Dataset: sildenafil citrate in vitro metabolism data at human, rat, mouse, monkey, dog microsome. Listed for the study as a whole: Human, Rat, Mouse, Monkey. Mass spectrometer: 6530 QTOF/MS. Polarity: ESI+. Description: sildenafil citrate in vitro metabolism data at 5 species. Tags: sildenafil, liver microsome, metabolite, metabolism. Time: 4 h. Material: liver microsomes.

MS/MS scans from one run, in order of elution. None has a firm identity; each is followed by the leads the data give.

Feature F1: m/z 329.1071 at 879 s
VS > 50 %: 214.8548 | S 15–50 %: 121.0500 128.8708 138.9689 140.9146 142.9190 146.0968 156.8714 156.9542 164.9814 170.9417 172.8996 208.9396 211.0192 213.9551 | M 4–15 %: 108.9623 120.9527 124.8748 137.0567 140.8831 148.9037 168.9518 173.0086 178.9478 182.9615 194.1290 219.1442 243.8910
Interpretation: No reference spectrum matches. No formula scored well. Fragments with one fitting formula: 173.0086 C6H5O6+, 146.0968 C10H12N+, 121.0500 C4H9O4+.

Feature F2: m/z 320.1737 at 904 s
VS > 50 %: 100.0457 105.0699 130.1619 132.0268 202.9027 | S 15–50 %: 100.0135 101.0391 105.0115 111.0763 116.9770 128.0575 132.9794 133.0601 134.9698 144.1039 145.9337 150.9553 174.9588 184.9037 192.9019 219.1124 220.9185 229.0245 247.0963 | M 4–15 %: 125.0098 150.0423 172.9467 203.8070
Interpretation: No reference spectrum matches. No formula scored well. Fragments with one fitting formula: 105.0699 C8H9+, 101.0391 C8H5+.

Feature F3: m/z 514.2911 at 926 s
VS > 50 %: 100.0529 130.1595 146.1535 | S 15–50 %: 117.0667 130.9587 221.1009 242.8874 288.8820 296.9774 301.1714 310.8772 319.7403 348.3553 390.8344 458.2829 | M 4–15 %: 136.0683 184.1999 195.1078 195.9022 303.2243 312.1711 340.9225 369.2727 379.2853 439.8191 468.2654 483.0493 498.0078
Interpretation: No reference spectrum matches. No formula scored well. Fragments with one fitting formula: 130.1595 C8H20N+, 117.0667 C4H9N2O2+.

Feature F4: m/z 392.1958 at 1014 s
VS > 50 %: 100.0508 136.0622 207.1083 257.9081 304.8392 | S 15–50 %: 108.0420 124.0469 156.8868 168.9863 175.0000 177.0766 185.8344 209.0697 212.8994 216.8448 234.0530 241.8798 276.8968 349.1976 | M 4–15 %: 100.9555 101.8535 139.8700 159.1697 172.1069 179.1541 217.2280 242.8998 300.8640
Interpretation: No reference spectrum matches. No formula scored well. Fragments with one fitting formula: 136.0622 C5H6N5+, 100.0508 C3H6N3O+. Possible markers: 136.0622 (protonated adenine).

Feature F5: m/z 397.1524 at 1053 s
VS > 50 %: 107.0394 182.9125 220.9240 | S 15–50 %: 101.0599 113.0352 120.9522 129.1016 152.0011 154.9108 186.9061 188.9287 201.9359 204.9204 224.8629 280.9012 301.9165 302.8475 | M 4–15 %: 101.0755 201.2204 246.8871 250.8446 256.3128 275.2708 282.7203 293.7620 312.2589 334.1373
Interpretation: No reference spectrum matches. No formula scored well. Fragments with one fitting formula: 113.0352 C4H5N2O2+, 101.0599 C5H9O2+.

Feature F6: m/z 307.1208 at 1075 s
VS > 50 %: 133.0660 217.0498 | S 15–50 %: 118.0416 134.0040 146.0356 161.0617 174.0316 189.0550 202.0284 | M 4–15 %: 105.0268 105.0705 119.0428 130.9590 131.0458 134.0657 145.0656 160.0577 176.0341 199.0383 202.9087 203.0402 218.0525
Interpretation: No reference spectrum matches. No formula scored well. Mass differences fit C6H10O4 to 161.0617. Fragments with one fitting formula: 105.0705 C8H9+.

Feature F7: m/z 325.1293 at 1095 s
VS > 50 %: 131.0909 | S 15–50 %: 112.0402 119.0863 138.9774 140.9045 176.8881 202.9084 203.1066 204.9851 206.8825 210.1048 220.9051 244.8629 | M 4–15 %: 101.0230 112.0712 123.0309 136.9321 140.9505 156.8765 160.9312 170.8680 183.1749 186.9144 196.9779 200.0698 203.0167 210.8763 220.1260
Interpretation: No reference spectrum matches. No formula scored well. Fragments with one fitting formula: 119.0863 C9H11+, 112.0402 C5H6NO2+.

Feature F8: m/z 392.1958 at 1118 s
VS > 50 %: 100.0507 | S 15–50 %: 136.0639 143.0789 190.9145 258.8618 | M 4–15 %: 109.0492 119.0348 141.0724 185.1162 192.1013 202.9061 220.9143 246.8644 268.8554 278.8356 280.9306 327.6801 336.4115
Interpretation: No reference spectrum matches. No formula scored well. Fragments with one fitting formula: 119.0348 C4H7O4+, 100.0507 C3H6N3O+.
